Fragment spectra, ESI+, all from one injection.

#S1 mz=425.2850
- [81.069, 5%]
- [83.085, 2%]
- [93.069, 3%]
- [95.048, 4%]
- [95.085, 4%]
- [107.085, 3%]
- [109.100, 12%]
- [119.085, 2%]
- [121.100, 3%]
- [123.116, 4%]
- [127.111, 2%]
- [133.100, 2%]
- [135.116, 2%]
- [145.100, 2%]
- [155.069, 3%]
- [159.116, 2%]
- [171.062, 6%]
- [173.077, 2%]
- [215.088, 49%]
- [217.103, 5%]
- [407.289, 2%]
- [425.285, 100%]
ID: Best ion formula, uncertain: C24H41O6+. A better scan would help confirm this. RT 571 s.

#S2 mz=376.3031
- [81.069, 3%]
- [83.085, 14%] <C6H11+>
- [89.059, 21%]
- [91.054, 2%]
- [93.069, 12%] <C7H9+>
- [95.085, 27%] <C7H11+>
- [97.064, 6%] <C6H9O+>
- [97.100, 3%]
- [107.085, 27%] <C8H11+>
- [109.100, 19%] <C8H13+>
- [111.080, 3%]
- [119.085, 5%] <C9H11+>
- [121.100, 24%] <C9H13+>
- [123.116, 3%]
- [125.095, 6%] <C8H13O+>
- [133.085, 9%]
- [135.116, 100%] <C10H15+>
- [149.131, 11%] <C11H17+>
- [151.095, 36%] <C6H15O4+>
- [153.126, 15%] <C10H17O+>
- [191.178, 34%] <C14H23+>
- [209.188, 6%]
ID: Likely formula C20H38O5 ([M+NH4]+, ion C20H42NO5+). RT 568 s.

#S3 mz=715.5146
- [87.044, 3%]
- [97.064, 4%]
- [99.080, 7%] <C6H11O+>
- [101.095, 6%] <C6H13O+>
- [115.075, 25%] <C6H11O2+>
- [117.090, 100%] <C6H13O2+>
- [157.121, 3%]
- [175.132, 32%] <C9H19O3+>
- [233.173, 8%] <C12H25O4+>
ID: [M+H]+ of C36H74O13; best candidate, uncertain: PPG (12), CC(O)COC(C)COC(C)COC(C)COC(C)COC(C)COC(C)COC(C)COC(C)COC(C)COC(C)COC(C)CO. Likely class: Organooxygen compounds. RT 580 s.
Chance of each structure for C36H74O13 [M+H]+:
0.69 PPG (12), CC(O)COC(C)COC(C)COC(C)COC(C)COC(C)COC(C)COC(C)COC(C)COC(C)COC(C)COC(C)CO
0.31 not listed

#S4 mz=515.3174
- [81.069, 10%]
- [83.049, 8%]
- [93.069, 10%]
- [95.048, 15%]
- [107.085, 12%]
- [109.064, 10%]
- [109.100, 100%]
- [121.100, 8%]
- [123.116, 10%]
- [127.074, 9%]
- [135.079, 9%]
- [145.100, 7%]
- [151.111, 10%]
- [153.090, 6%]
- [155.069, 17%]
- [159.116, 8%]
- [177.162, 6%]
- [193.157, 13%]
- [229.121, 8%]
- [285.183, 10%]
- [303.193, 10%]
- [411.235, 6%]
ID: Formula candidates: C27H47O9+ (91% of fragment height). If right, neutral C27H46O9, [M+H]+. If C27H47O9+: peaks explained: 411.235 C22H35O7+, 229.121 C15H17O2+, 193.157 C13H21O+, 177.162 C13H21+, 159.116 C12H15+, 155.069 C8H11O3+, 153.090 C9H13O2+, 151.111 C10H15O+, 145.100 C11H13+, 135.079 C9H11O+, 127.074 C7H11O2+, 123.116 C9H15+, 121.100 C9H13+, 109.100 C8H13+, 109.064 C7H9O+, 107.085 C8H11+, 95.048 C6H7O+, 93.069 C7H9+, 83.049 C5H7O+, 81.069 C6H9+. RT 567 s.

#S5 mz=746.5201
- [99.080, 2%]
- [101.095, 2%]
- [103.075, 11%] <C5H11O2+>
- [115.075, 6%] <C6H11O2+>
- [117.090, 25%] <C6H13O2+>
- [131.069, 100%] <C6H11O3+>
- [175.132, 11%] <C9H19O3+>
- [189.111, 6%] <C9H17O4+>
- [233.173, 4%]
- [247.152, 3%]
ID: Likely formula C36H72O14 ([M+NH4]+, ion C36H76NO14+). RT 579 s.
Chance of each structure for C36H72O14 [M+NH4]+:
0.10 CC(O)COC(C)COC(C)COC(C)COC(C)COC(C)COC(C)COC(C)COC(C)COC(C)COC(C)COC(C)C(=O)O (in silico)
0.05 CC(O)COC(C)COC(C)COC(C)COC(C)COC(C)COC(C)COC(C)COC(C)COC(C)COC(C)COCCC(=O)O
0.85 not listed

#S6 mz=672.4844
- [87.044, 4%] <C4H7O2+>
- [87.080, 2%]
- [97.064, 20%] <C6H9O+>
- [99.080, 5%] <C6H11O+>
- [101.095, 5%] <C6H13O+>
- [115.075, 100%] <C6H11O2+>
- [117.090, 37%] <C6H13O2+>
- [131.069, 5%] <C6H11O3+>
- [157.121, 3%]
- [173.116, 5%] <C9H17O3+>
- [175.132, 15%] <C9H19O3+>
- [233.173, 6%] <C12H25O4+>
ID: Likely formula C33H66O12 ([M+NH4]+, ion C33H70NO12+). RT 578 s.
Chance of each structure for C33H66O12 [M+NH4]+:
0.13 CC(O)COC(C)COC(C)COC(C)COC(C)COC(C)COC(C)COC(C)COC(C)COC(C)COCC1CO1 (in silico)
0.87 not listed

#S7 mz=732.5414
- [87.044, 3%]
- [97.064, 4%]
- [99.080, 9%] <C6H11O+>
- [101.095, 9%] <C6H13O+>
- [115.075, 32%] <C6H11O2+>
- [117.090, 100%] <C6H13O2+>
- [157.121, 4%]
- [159.137, 3%]
- [175.132, 44%] <C9H19O3+>
- [233.173, 19%] <C12H25O4+>
- [291.215, 5%] <C15H31O5+>
ID: Likely PPG (12), CC(O)COC(C)COC(C)COC(C)COC(C)COC(C)COC(C)COC(C)COC(C)COC(C)COC(C)COC(C)CO (C36H74O13, [M+NH4]+). Likely class: Organooxygen compounds. RT 584 s.
Chance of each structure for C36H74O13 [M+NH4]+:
0.89 PPG (12), CC(O)COC(C)COC(C)COC(C)COC(C)COC(C)COC(C)COC(C)COC(C)COC(C)COC(C)COC(C)CO
0.11 not listed

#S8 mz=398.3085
- [77.059, 2%]
- [87.044, 24%] <C4H7O2+>
- [89.059, 25%] <C4H9O2+>
- [101.095, 4%] <C6H13O+>
- [103.075, 100%] <C5H11O2+>
- [119.070, 3%]
- [145.121, 18%] <C8H17O2+>
- [147.100, 49%] <C7H15O3+>
- [163.095, 13%] <C7H15O4+>
- [163.132, 4%]
- [165.111, 3%]
- [207.158, 4%]
- [398.309, 3%] <C19H44NO7+ precursor>
ID: Likely formula C19H40O7 ([M+NH4]+, ion C19H44NO7+). Likely class: Organooxygen compounds. RT 576 s.

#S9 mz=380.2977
- [87.044, 10%] <C4H7O2+>
- [101.095, 4%]
- [103.075, 100%] <C5H11O2+>
- [115.074, 3%]
- [115.111, 4%]
- [117.090, 3%]
- [119.069, 4%] <C5H11O3+>
- [173.152, 4%] <C10H21O2+>
- [175.132, 3%]
- [195.098, 5%]
- [196.101, 4%]
- [253.139, 4%]
- [254.143, 6%]
- [304.194, 6%]
- [321.201, 12%]
- [322.205, 66%]
- [362.235, 5%]
ID: Best ion formula, uncertain: C19H42NO6+. Another ion of the same compound would help confirm this. RT 581 s.

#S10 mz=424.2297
- [83.085, 3%]
- [97.064, 2%]
- [109.100, 37%] <C8H13+>
- [115.075, 28%] <C6H11O2+>
- [127.111, 100%] <C8H15O+>
ID: Best ion formula, uncertain: C22H34NO7+. RT 566 s.

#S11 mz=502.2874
- [106.064, 9%] <C7H8N+>
- [127.111, 2%]
- [132.043, 26%] <C8H6NO+>
- [150.054, 50%] <C8H8NO2+>
- [160.111, 3%]
- [269.090, 5%] <C15H13N2O3+>
- [341.147, 100%] <C19H21N2O4+>
- [413.204, 13%] <C23H29N2O5+ loss of C4H11NO>
ID: Best ion formula, uncertain: C27H40N3O6+. RT 584 s.

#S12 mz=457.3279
- [81.069, 96%] <C6H9+>
- [83.085, 63%] <C6H11+>
- [93.069, 54%] <C7H9+>
- [95.085, 97%] <C7H11+>
- [97.101, 45%] <C7H13+>
- [105.069, 37%] <C8H9+>
- [107.085, 80%] <C8H11+>
- [109.100, 79%] <C8H13+>
- [111.080, 37%] <C7H11O+>
- [119.085, 44%] <C9H11+>
- [121.100, 59%] <C9H13+>
- [123.116, 50%] <C9H15+>
- [133.100, 39%] <C10H13+>
- [135.116, 46%] <C10H15+>
- [137.132, 47%] <C10H17+>
- [145.100, 38%] <C11H13+>
- [161.131, 42%] <C12H17+>
- [173.095, 39%] <C12H13O+>
- [261.146, 45%] <C16H21O3+>
- [277.178, 41%] <C17H25O3+>
- [421.313, 40%]
- [439.322, 100%]
ID: Ion formula C29H45O4+; adduct and structure open. RT 573 s.

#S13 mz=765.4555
- [77.048, 2%]
- [85.051, 6%]
- [331.206, 1%]
- [563.373, 2%]
- [621.414, 47%] <C30H62NaO11+>
- [693.435, 41%] <C33H66NaO13+ loss of C3H4O2>
- [765.456, 100%] <C36H70NaO15+ precursor>
ID: Likely formula C36H70O15 ([M+Na]+, ion C36H70NaO15+). Another ion of the same compound would help confirm this. RT 576 s.

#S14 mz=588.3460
- [81.070, 1%] <C6H9+>
- [87.044, 7%] <C4H7O2+>
- [88.047, 2%]
- [93.069, 1%] <C7H9+>
- [95.085, 2%] <C7H11+>
- [107.085, 1%] <C8H11+>
- [113.095, 2%] <C7H13O+>
- [117.090, 4%] <C6H13O2+>
- [119.085, 1%] <C9H11+>
- [121.100, 1%] <C9H13+>
- [125.095, 2%] <C8H13O+>
- [141.090, 1%] <C8H13O2+>
- [145.085, 2%] <C7H13O3+>
- [176.104, 3%] <C9H15NNaO+>
- [191.103, 2%] <C10H16NaO2+>
- [232.129, 4%] <C12H19NNaO2+>
- [275.160, 5%] <C15H24NaO3+>
- [278.134, 26%] <C13H21NNaO4+>
- [333.202, 4%] <C18H30NaO4+>
- [446.248, 2%] <C23H37NNaO6+>
- [530.305, 28%] <C28H45NNaO7+ loss of C3H6O>
- [588.347, 100%] <C31H51NNaO8+ precursor>
ID: Likely formula C31H51NO8 ([M+Na]+, ion C31H51NNaO8+). A better scan would help confirm this. RT 567 s.
Chance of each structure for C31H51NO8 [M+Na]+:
0.05 CCNC(=O)OC1C=CC(C)C(C(C)=CC=CC(C)CC2OC2C(C)C(O)CC)OC(=O)CC(O)CCC1(C)O
0.05 CCC(O)C(C)C1OC1CC(C)C=CC=C(C)C1OC(=O)CC(O)CCC(C)(O)C(OC(=O)N(C)C)C=CC1C
0.03 CCC(O)C(C)C1OC1CC(C)(O)C=CC=C(C)C1C(C)C=CC(OC(C)=O)C(C)(O)CCC(O)CC(=O)N1C
0.87 not listed

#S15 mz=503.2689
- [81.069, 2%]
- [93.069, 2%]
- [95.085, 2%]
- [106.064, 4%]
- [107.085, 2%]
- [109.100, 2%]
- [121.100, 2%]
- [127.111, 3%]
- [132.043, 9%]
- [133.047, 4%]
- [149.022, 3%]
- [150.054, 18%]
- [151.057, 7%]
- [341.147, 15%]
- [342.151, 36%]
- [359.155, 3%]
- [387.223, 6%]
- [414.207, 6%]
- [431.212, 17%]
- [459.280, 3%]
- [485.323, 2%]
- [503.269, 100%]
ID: By mass alone: 127.111 C8H15O+, 121.100 C9H13+, 109.100 C8H13+, 107.085 C8H11+, 106.064 C7H8N+, 95.085 C7H11+, 81.069 C6H9+. RT 585 s.

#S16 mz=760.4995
- [103.075, 11%] <C5H11O2+>
- [115.075, 4%] <C6H11O2+>
- [117.090, 15%] <C6H13O2+>
- [131.069, 100%] <C6H11O3+>
- [175.132, 7%] <C9H19O3+>
- [189.111, 6%] <C9H17O4+>
- [247.152, 3%]
ID: Likely formula C36H70O15 ([M+NH4]+, ion C36H74NO15+). RT 576 s.

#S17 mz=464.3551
- [81.069, 5%] <C6H9+>
- [83.085, 15%] <C6H11+>
- [89.059, 56%]
- [93.069, 14%] <C7H9+>
- [95.085, 19%] <C7H11+>
- [97.064, 4%] <C6H9O+>
- [107.085, 29%] <C8H11+>
- [109.100, 14%] <C8H13+>
- [119.085, 7%] <C9H11+>
- [121.100, 25%] <C9H13+>
- [123.116, 4%] <C9H15+>
- [125.095, 6%] <C8H13O+>
- [133.085, 38%]
- [135.116, 100%] <C10H15+>
- [149.131, 12%] <C11H17+>
- [151.096, 17%] <C6H15O4+>
- [153.126, 9%] <C10H17O+>
- [177.111, 8%]
- [191.178, 35%] <C14H23+>
- [195.121, 77%] <C8H19O5+>
- [209.189, 5%] <C14H25O+>
- [239.147, 33%] <C10H23O6+>
ID: Likely formula C24H46O7 ([M+NH4]+, ion C24H50NO7+). RT 570 s.

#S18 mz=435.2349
- [81.070, 11%] <C6H9+>
- [83.085, 4%]
- [93.069, 5%] <C7H9+>
- [95.049, 3%]
- [95.085, 100%] <C7H11+>
- [97.101, 3%]
- [99.080, 4%]
- [105.069, 4%]
- [107.085, 5%] <C8H11+>
- [109.100, 6%] <C8H13+>
- [111.116, 15%] <C8H15+>
- [119.085, 4%]
- [121.100, 5%] <C9H13+>
- [123.080, 70%] <C8H11O+>
- [123.116, 3%]
- [129.126, 8%] <C8H17O+>
- [133.100, 4%]
- [135.116, 3%]
- [141.090, 77%] <C8H13O2+>
- [145.100, 3%]
- [149.022, 37%] <C8H5O3+>
- [417.280, 3%]
ID: Likely formula C24H34O7 ([M+H]+, ion C24H35O7+). RT 574 s.

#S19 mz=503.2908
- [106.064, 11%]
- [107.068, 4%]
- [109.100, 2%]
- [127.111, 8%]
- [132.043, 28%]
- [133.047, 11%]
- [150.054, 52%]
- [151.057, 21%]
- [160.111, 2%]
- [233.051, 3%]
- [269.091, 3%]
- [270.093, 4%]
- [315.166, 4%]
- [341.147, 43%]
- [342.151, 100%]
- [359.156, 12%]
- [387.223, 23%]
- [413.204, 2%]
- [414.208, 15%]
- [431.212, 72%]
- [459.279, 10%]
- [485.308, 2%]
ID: By mass alone: 127.111 C8H15O+, 106.064 C7H8N+. RT 583 s.

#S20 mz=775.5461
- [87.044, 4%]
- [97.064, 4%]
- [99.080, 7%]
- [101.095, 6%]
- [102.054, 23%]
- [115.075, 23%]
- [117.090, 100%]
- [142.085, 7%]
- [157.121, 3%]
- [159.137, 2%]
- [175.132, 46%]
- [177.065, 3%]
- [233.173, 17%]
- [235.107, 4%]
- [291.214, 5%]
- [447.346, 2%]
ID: By mass alone: 142.085 C7H12NO2+, 117.090 C6H13O2+, 115.075 C6H11O2+, 102.054 C4H8NO2+, 101.095 C6H13O+, 99.080 C6H11O+. RT 579 s.

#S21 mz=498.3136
- [127.111, 2%]
- [175.049, 7%] <C9H7N2O2+>
- [193.059, 65%] <C9H9N2O3+>
- [211.070, 3%]
- [221.127, 3%]
- [247.106, 5%] <C13H15N2O3+>
- [265.116, 100%] <C13H17N2O4+>
- [337.173, 28%] <C17H25N2O5+>
- [409.230, 3%]
ID: Best ion formula, uncertain: C25H44N3O7+. RT 582 s.

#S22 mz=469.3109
- [81.069, 2%] <C6H9+>
- [83.085, 2%]
- [93.069, 2%]
- [95.085, 3%] <C7H11+>
- [97.100, 2%] <C7H13+>
- [101.059, 12%] <C5H9O2+>
- [102.062, 3%]
- [107.085, 3%] <C8H11+>
- [109.100, 3%] <C8H13+>
- [119.085, 2%] <C9H11+>
- [121.100, 2%] <C9H13+>
- [123.080, 2%]
- [125.095, 3%] <C8H13O+>
- [133.100, 2%]
- [143.106, 3%] <C8H15O2+>
- [144.109, 2%]
- [145.100, 2%]
- [215.088, 15%] <C8H16NaO5+>
- [217.103, 4%] <C8H18NaO5+>
- [259.114, 52%] <C10H20NaO6+>
- [261.129, 4%] <C10H22NaO6+>
- [469.311, 100%] <C24H46NaO7+ precursor>
ID: Likely formula C24H46O7 ([M+Na]+, ion C24H46NaO7+). Another ion of the same compound would help confirm this. RT 572 s.

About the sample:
Source given for the study: environmental samples
Instrument: Q Exactive
Study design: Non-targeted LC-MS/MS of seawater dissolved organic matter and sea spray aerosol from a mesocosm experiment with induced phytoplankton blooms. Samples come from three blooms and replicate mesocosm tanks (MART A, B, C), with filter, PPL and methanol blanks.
Setting: BEAST 2018 mesocosm experiment
Time: time point B
Material: sea spray aerosol
Bloom: 2
Project: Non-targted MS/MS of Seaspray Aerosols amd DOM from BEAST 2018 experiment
